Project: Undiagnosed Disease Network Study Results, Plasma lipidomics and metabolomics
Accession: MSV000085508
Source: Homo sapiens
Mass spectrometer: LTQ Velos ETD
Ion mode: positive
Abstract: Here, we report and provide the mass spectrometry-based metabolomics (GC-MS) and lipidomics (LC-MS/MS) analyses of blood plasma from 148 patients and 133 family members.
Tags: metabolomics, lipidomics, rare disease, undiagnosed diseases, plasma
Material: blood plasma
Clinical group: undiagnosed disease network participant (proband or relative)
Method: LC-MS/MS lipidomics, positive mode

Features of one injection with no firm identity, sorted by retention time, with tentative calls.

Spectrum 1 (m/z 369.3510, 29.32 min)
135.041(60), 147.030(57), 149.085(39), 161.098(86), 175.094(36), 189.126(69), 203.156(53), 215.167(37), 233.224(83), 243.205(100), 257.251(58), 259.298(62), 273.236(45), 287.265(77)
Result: Best ion formula, uncertain: C27H45+. This scan alone may not settle the call. Much of the strong signal is not assigned to this ion.

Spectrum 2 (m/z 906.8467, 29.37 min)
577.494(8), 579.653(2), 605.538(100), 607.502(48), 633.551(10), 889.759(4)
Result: Best ion formula, uncertain: C57H112NO6+. Confidence 0.80.
Fragment ions: 605.538 C38H71NO4+•

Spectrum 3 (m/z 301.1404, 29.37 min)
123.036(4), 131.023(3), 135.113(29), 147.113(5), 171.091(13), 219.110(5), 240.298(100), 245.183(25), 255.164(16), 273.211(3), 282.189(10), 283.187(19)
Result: Best ion formula, uncertain: C16H22NaO4+. This scan alone may not settle the call. Much of the strong signal is not assigned to this ion.
